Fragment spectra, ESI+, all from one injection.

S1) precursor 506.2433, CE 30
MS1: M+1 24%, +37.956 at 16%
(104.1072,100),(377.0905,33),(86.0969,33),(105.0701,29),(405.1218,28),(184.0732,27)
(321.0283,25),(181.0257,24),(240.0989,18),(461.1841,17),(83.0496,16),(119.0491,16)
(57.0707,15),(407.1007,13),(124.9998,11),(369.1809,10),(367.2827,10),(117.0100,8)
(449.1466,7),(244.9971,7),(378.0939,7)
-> Low-mass fragments fit 105.0701 C8H9+, 104.1072 C5H14NO+, 86.0969 C5H12N+, 83.0496 C5H7O+. Commonly read as 104.1072 (choline), though other structures fit. It comes off at 5.2 min.

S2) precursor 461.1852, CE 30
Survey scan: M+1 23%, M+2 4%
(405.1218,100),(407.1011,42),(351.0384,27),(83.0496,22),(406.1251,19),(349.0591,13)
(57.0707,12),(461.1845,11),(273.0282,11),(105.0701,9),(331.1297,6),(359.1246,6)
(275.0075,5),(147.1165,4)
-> Low-mass fragments fit 105.0701 C8H9+, 83.0496 C5H7O+. It comes off at 5.2 min.

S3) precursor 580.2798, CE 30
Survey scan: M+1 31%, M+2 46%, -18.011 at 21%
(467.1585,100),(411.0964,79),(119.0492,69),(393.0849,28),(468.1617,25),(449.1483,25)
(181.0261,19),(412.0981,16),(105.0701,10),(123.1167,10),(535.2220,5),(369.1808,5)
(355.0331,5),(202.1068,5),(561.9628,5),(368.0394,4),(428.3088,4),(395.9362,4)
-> Low-mass fragments fit 105.0701 C8H9+. It comes off at 5.2 min.

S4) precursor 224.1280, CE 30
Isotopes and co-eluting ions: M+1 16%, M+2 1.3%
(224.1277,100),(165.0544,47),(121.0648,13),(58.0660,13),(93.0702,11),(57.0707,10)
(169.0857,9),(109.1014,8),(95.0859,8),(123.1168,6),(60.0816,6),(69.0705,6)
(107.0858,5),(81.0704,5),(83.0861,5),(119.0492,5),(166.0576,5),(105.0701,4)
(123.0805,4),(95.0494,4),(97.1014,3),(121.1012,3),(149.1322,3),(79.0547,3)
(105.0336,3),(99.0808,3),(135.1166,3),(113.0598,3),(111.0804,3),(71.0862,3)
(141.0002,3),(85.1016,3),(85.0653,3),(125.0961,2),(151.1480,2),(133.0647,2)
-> Best ion formula, uncertain: C12H18NO3+. Estimated probability 0.83. It comes off at 5.2 min.
Assigned peaks: m/z 224.1277 C12H18NO3+ (precursor); m/z 169.0857 C9H13O3+ loss of C3H5N; m/z 165.0544 C9H9O3+ loss of C3H9N; m/z 149.1322 C11H17+ loss of CHNO3; m/z 135.1166 C10H15+ loss of C2H3NO3; m/z 133.0647 C9H9O+ loss of C3H9NO2; m/z 125.0961 C8H13O+ loss of C4H5NO2; m/z 123.0805 C8H11O+ loss of C4H7NO2; m/z 121.1012 C9H13+ loss of C3H5NO3; m/z 121.0648 C8H9O+ loss of C4H9NO2; m/z 119.0492 C8H7O+ loss of C4H11NO2; m/z 113.0598 C6H9O2+ loss of C6H9NO; m/z 111.0804 C7H11O+ loss of C5H7NO2; m/z 109.1014 C8H13+ loss of C4H5NO3; m/z 107.0858 C8H11+ loss of C4H7NO3; m/z 105.0701 C8H9+ loss of C4H9NO3; m/z 105.0336 C7H5O+ loss of C5H13NO2; m/z 99.0808 C6H11O+ loss of C6H7NO2; m/z 97.1014 C7H13+ loss of C5H5NO3; m/z 95.0859 C7H11+ loss of C5H7NO3; m/z 95.0494 C6H7O+ loss of C6H11NO2; m/z 93.0702 C7H9+ loss of C5H9NO3; m/z 85.1016 C6H13+ loss of C6H5NO3; m/z 85.0653 C5H9O+ loss of C7H9NO2; m/z 83.0861 C6H11+ loss of C6H7NO3; m/z 81.0704 C6H9+ loss of C6H9NO3; m/z 79.0547 C6H7+ loss of C6H11NO3; m/z 71.0862 C5H11+ loss of C7H7NO3; m/z 69.0705 C5H9+ loss of C7H9NO3; m/z 60.0816 C3H10N+ loss of C9H8O3; m/z 58.0660 C3H8N+ loss of C9H10O3; m/z 57.0707 C4H9+ loss of C8H9NO3

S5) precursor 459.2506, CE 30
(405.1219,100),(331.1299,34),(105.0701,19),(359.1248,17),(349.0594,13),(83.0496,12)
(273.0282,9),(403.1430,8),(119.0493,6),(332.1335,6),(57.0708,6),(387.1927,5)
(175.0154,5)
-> Low-mass fragments fit 105.0701 C8H9+, 83.0496 C5H7O+. It comes off at 5.2 min.

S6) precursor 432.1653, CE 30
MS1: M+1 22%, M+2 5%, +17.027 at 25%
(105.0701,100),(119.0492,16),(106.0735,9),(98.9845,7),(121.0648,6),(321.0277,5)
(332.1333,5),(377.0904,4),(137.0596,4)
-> Low-mass fragments fit 121.0648 C8H9O+, 105.0701 C8H9+. It comes off at 5.2 min.

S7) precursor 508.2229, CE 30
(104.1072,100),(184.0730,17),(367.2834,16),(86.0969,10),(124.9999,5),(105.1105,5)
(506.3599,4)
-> Low-mass fragments fit 104.1072 C5H14NO+, 86.0969 C5H12N+. Commonly read as 104.1072 (choline), though other structures fit. The spectrum may be mixed. It comes off at 5.2 min.

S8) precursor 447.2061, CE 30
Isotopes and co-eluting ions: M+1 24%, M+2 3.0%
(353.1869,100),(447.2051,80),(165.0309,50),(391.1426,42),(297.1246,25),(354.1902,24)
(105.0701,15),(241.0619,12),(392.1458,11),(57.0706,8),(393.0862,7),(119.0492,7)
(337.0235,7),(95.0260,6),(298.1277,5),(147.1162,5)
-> Low-mass fragments fit 105.0701 C8H9+, 57.0706 C4H9+. It comes off at 5.2 min.

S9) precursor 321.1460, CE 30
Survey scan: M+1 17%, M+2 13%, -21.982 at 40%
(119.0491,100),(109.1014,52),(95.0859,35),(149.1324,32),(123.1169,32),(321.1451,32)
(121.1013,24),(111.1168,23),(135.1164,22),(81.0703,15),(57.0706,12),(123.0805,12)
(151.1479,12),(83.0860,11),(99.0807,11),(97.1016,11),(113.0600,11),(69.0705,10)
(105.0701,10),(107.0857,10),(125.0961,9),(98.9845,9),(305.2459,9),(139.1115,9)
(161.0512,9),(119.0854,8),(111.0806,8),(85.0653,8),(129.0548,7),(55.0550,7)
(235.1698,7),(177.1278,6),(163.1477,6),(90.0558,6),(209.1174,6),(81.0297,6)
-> Tentative formulas, best first: C19H22NaO3+ 0.13. Low-mass fragments fit 151.1479 C11H19+, 149.1324 C11H17+, 129.0548 C6H9O3+, 125.0961 C8H13O+, 123.0805 C8H11O+, 121.1013 C9H13+, 119.0854 C9H11+, 113.0600 C6H9O2+, 111.1168 C8H15+, 111.0806 C7H11O+, 109.1014 C8H13+, 107.0857 C8H11+, 105.0701 C8H9+, 99.0807 C6H11O+, 97.1016 C7H13+, 95.0859 C7H11+, 85.0653 C5H9O+, 83.0860 C6H11+, 81.0703 C6H9+, 69.0705 C5H9+. It comes off at 5.3 min.

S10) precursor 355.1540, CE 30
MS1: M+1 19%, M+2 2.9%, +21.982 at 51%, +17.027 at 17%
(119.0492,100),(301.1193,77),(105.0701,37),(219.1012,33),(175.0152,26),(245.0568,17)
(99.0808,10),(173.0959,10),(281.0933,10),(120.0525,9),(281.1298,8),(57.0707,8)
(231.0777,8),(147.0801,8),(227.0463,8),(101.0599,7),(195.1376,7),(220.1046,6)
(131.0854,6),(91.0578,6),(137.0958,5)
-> Low-mass fragments fit 131.0854 C10H11+, 105.0701 C8H9+, 101.0599 C5H9O2+, 99.0808 C6H11O+. It comes off at 5.3 min.

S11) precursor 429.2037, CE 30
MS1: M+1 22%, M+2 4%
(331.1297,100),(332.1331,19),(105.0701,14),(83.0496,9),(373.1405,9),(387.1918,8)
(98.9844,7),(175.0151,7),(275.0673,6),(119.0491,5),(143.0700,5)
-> Low-mass fragments fit 105.0701 C8H9+, 83.0496 C5H7O+. It comes off at 5.3 min.

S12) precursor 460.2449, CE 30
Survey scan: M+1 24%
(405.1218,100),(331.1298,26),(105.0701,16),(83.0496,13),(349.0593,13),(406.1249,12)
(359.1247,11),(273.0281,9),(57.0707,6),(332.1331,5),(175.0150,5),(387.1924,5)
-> Low-mass fragments fit 105.0701 C8H9+, 83.0496 C5H7O+. It comes off at 5.3 min.

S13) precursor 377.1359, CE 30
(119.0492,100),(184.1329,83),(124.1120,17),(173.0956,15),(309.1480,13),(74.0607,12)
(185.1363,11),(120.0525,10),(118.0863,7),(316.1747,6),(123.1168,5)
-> Best ion formula, uncertain: C21H22NaO5+. Another ion of the same compound would help confirm this. Much of the strong signal is not assigned to this ion. The spectrum may be mixed. It comes off at 5.3 min.

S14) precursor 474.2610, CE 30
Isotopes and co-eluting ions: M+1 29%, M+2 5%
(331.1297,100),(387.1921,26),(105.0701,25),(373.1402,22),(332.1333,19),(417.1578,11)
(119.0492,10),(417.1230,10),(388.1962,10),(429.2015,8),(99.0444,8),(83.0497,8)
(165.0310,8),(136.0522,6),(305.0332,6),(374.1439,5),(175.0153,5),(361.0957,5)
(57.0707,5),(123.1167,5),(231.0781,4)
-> Low-mass fragments fit 105.0701 C8H9+, 99.0444 C5H7O2+, 83.0497 C5H7O+. It comes off at 5.3 min.

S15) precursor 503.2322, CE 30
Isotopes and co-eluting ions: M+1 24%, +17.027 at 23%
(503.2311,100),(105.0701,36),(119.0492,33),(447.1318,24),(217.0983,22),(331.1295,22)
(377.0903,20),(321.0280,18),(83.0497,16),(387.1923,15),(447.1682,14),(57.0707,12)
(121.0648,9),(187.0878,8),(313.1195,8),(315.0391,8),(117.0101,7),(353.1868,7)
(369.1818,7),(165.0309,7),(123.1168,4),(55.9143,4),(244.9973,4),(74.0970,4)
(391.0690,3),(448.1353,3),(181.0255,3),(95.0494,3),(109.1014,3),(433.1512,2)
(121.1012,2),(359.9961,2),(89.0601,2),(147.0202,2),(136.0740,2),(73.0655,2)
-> Low-mass fragments fit 121.1012 C9H13+, 121.0648 C8H9O+, 109.1014 C8H13+, 105.0701 C8H9+, 95.0494 C6H7O+, 89.0601 C4H9O2+, 83.0497 C5H7O+, 74.0970 C4H12N+, 73.0655 C4H9O+. It comes off at 5.3 min.

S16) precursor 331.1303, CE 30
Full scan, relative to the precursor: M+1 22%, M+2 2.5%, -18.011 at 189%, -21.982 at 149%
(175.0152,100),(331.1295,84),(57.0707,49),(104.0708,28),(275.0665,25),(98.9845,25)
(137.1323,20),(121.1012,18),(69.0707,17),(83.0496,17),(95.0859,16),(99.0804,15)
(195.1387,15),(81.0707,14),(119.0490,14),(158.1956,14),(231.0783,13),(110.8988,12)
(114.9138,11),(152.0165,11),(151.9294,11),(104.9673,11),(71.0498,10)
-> Best ion formula, uncertain: C20H20NaO3+. Another ion of the same compound would help confirm this. Estimated probability 0.76. It comes off at 5.3 min.
Assigned peaks: m/z 331.1295 C20H20NaO3+ (precursor); m/z 231.0783 C15H12NaO+ loss of C5H8O2; m/z 121.1012 C9H13+; m/z 119.0490 C8H7O+; m/z 99.0804 C6H11O+; m/z 95.0859 C7H11+; m/z 83.0496 C5H7O+; m/z 81.0707 C6H9+; m/z 71.0498 C4H7O+; m/z 69.0707 C5H9+; m/z 57.0707 C4H9+

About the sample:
Species: Cricetulus griseus
Acquired on: Thermo Q Exactive Orbitrap
Material: Golgi membrane from CHO cells
Extract: acidified chloroform/methanol (1:2)
This injection: Golgi membrane sample; chromatography: Reversed phase; ACQUITY BEH C8 column (2.1 × 100 mm, 1.7 µm)
Title: Analysis of short chain phosphatidylcholine (PC) on the Golgi membrane
